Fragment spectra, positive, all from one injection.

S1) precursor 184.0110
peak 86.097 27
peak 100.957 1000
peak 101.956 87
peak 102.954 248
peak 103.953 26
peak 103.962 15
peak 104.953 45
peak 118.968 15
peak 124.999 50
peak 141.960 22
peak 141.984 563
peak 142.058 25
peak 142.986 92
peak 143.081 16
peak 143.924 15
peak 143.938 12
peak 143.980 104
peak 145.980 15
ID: Reads as inorganic or metal-containing ion. Confidence 0.80. Observed at 5.9 min.

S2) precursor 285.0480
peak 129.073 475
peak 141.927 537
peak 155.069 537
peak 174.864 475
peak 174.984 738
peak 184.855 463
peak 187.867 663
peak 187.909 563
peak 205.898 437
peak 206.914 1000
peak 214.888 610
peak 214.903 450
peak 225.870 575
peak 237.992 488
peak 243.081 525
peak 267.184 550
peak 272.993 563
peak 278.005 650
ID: Reads as inorganic or metal-containing ion. Confidence 0.65. Observed at 5.7 min.

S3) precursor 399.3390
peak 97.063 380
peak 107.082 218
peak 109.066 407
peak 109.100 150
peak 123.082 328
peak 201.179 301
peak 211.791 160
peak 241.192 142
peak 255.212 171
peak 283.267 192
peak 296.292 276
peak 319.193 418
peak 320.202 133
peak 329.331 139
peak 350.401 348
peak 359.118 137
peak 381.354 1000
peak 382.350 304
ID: Formula: undetermined. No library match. Observed at 5.8 min.

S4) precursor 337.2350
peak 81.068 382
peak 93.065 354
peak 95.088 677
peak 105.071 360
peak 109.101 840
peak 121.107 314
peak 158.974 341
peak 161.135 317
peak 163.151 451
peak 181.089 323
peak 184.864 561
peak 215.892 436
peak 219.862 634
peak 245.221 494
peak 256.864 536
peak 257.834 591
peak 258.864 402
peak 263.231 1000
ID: Formula: undetermined. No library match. Observed at 5.7 min.

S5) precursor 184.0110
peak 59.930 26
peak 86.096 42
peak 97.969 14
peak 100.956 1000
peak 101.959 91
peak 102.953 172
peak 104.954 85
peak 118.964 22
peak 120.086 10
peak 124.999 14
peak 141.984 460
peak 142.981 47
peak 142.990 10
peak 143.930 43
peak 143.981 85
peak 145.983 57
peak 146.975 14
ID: Reads as inorganic or metal-containing ion. Confidence 0.80. Observed at 5.9 min.

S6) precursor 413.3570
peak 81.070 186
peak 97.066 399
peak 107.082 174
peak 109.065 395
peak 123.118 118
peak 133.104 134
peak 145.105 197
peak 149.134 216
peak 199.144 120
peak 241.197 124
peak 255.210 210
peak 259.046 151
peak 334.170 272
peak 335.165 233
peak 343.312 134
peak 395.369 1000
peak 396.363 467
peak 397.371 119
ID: Formula: undetermined. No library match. Observed at 5.9 min.

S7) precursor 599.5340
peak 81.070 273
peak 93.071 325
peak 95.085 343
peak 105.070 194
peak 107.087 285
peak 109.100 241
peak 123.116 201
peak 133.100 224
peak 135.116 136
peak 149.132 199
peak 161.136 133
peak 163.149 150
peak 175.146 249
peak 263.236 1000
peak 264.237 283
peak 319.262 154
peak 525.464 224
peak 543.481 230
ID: Formula: undetermined. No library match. Observed at 5.6 min.

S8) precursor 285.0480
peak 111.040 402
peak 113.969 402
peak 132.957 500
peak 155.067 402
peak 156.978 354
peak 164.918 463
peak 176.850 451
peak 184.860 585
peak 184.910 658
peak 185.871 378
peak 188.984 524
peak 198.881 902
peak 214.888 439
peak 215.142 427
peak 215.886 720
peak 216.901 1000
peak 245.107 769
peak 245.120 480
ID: Reads as inorganic or metal-containing ion. Confidence 0.65. Observed at 5.7 min.

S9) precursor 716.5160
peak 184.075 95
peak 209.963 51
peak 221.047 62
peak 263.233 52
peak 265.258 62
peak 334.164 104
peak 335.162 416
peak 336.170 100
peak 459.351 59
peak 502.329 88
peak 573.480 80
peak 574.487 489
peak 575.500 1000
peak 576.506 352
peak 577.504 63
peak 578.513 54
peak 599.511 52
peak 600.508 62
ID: Tentative composition C35H74NO13+. The call may need more than this one scan. Observed at 5.9 min.

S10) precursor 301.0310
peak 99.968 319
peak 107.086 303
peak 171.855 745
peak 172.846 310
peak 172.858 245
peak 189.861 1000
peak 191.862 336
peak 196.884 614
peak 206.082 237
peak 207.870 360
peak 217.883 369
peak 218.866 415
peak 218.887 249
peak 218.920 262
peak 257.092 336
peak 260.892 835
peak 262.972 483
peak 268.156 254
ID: Reads as inorganic or metal-containing ion. Confidence 0.65. Observed at 5.8 min.

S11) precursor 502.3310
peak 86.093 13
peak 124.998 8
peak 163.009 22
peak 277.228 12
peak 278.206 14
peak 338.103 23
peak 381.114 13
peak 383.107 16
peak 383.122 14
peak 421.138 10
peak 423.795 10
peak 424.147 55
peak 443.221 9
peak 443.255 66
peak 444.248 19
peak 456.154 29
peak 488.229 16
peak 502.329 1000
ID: Tentative composition C26H49NO6P+. This scan alone may not settle the call. Observed at 5.8 min.

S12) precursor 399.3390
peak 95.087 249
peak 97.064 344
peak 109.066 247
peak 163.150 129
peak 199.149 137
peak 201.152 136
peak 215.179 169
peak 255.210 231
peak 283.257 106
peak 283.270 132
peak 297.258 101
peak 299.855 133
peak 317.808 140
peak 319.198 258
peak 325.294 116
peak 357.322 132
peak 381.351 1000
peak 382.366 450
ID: Formula: undetermined. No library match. Observed at 5.8 min.

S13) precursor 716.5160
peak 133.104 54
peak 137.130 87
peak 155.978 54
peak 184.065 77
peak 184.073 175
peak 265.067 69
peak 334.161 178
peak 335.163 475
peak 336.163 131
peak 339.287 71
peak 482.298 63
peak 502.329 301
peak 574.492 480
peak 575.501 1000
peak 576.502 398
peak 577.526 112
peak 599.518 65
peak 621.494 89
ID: Tentative composition C35H74NO13+. The call may need more than this one scan. Observed at 5.9 min.

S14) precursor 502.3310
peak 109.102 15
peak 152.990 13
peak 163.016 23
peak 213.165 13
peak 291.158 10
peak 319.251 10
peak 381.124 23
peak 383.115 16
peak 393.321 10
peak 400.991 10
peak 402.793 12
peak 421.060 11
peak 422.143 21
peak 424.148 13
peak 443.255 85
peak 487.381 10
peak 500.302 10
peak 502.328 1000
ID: Tentative composition C26H49NO6P+. This scan alone may not settle the call. Observed at 5.9 min.

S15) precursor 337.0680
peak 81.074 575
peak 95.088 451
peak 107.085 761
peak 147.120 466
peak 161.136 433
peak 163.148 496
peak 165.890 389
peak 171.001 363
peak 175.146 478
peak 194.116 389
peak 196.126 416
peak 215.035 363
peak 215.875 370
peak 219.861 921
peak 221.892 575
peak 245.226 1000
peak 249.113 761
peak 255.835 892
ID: Tentative composition C17H14NaO6+. This scan alone may not settle the call. Observed at 5.6 min.

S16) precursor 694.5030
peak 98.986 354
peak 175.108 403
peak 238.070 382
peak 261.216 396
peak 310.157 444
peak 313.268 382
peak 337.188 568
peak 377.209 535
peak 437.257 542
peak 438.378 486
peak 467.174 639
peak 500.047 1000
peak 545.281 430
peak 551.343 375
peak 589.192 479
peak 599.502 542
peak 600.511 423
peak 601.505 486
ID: Tentative composition C36H73NO9P+. Observed at 5.7 min.

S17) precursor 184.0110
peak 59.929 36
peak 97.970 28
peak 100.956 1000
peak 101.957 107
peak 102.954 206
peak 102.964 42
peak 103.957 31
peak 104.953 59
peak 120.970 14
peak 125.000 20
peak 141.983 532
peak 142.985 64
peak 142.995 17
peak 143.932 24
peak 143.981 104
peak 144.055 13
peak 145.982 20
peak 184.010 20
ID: Reads as inorganic or metal-containing ion. Confidence 0.80. Observed at 5.9 min.

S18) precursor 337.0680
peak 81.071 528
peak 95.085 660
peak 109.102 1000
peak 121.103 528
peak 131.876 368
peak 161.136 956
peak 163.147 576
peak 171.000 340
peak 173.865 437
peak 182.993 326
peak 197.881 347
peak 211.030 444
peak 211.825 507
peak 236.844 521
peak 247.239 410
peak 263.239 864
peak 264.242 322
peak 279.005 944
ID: Tentative composition C17H14NaO6+. This scan alone may not settle the call. Observed at 5.6 min.

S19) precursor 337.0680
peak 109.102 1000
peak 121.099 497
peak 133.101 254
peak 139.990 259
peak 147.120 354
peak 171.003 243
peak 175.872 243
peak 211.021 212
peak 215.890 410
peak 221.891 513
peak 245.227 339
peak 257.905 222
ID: Tentative composition C17H14NaO6+. This scan alone may not settle the call. Observed at 5.6 min.

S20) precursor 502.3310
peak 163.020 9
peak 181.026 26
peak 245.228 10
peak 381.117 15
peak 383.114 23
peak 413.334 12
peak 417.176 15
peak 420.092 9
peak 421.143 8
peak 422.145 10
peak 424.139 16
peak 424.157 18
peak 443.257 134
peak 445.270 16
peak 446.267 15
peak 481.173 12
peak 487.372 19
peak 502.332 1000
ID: Tentative composition C26H49NO6P+. Confidence 0.87. Observed at 5.9 min.
Fragment ions: 502.332 = C26H49NO6P+ precursor | 446.267 = C22H41NO6P+ loss of C4H8 | 443.257 = C23H40O6P+ loss of C3H9N | 181.026 = C5H10O5P+

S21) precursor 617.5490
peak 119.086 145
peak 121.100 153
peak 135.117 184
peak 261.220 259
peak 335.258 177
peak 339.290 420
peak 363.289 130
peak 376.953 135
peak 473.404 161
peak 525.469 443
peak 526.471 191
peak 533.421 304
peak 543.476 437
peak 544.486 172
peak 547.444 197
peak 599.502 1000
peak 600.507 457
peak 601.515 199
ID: Formula: undetermined. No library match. Observed at 5.7 min.

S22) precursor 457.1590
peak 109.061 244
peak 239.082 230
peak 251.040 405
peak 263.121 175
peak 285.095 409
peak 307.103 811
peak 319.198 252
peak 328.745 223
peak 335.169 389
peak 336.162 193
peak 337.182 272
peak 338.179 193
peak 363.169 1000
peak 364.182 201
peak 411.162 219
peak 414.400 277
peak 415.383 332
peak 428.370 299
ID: Ranked ion formulas (unconfirmed): C27H25N2O3S+ (score 0.26, explains 64%). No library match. Observed at 5.6 min.

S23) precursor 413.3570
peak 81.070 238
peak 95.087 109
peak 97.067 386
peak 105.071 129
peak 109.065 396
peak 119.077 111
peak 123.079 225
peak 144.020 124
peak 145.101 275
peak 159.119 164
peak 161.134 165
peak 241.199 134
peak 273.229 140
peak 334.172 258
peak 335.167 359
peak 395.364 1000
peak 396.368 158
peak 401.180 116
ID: Formula: undetermined. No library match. Observed at 5.9 min.

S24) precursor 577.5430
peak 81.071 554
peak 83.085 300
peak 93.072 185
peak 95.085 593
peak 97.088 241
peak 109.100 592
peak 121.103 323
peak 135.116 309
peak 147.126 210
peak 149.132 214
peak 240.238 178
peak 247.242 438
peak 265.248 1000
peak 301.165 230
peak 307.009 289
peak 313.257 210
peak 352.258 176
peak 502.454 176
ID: Formula: undetermined. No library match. Observed at 5.9 min.

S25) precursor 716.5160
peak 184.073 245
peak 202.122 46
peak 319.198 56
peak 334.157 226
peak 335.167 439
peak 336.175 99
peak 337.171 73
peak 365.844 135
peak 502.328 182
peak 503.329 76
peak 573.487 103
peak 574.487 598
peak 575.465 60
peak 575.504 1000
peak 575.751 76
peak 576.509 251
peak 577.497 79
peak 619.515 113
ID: Tentative composition C35H74NO13+. The call may need more than this one scan. Observed at 5.8 min.

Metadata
MS platform: Xevo TQ MS
Study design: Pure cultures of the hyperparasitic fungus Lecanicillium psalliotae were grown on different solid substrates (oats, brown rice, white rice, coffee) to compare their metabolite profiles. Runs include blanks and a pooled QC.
Run type: blank
Study: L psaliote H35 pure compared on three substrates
Keywords: Hyperparasite fungi
